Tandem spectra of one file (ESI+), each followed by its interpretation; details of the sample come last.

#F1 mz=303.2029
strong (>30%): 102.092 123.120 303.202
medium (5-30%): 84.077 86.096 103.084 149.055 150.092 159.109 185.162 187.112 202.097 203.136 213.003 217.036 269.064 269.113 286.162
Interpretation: By mass alone: 102.092 C5H12NO+. Eluted at 108 s.

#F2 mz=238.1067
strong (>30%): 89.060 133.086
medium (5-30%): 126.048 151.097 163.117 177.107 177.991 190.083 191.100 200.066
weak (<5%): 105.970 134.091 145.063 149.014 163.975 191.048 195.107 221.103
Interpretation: Tentative composition C12H16NO4+. This scan alone may not settle the call. Eluted at 118 s.
Peak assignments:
  89.060: C4H9O2+
  133.086: C6H13O3+

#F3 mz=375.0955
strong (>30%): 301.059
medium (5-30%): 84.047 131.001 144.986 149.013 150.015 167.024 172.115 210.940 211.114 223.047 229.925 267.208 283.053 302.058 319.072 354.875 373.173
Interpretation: Tentative composition C19H16N2NaO5+. Eluted at 123 s.
Peak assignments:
  150.015: C5H5NNaO3+
  223.047: C11H8N2NaO2+
  301.059: C16H10N2NaO3+
  302.058: C19H10O4+•
  319.072: C18H11N2O4+

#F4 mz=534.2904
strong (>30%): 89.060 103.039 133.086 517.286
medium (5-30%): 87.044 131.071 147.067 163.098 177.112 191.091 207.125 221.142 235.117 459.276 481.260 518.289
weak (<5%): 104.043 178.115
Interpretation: By mass alone: 163.098 C8H11N4+, 147.067 C7H7N4+, 133.086 C6H13O3+, 131.071 C6H11O3+, 103.039 C4H7O3+, 89.060 C4H9O2+, 87.044 C4H7O2+. Possible markers: 133.086 (polyethylene glycol unit), 89.060 (polyethylene glycol unit). Eluted at 173 s.

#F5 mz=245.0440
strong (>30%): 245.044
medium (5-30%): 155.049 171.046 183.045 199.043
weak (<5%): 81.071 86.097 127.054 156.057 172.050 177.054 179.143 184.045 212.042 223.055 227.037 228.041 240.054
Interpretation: By mass alone: 127.054 C10H7+. Eluted at 187 s.

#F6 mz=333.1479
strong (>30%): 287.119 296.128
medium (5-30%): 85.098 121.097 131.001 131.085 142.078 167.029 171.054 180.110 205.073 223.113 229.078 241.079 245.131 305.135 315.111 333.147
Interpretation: By mass alone: 121.097 C4H13N2O2+. Eluted at 274 s.

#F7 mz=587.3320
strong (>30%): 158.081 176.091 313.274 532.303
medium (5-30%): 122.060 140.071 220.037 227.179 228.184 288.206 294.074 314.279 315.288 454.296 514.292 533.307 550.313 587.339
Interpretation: By mass alone: 158.081 C7H12NO3+, 140.071 C7H10NO2+, 122.060 C7H8NO+. Eluted at 347 s.

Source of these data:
Organism or sample type: Homo sapiens
Acquired on: maXis impact HD
Method: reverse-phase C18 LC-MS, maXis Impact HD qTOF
Material: stool (fecal swab)
Extract: 90% ethanol-water
Data set: American Gut Phase 1 - Metabolomics
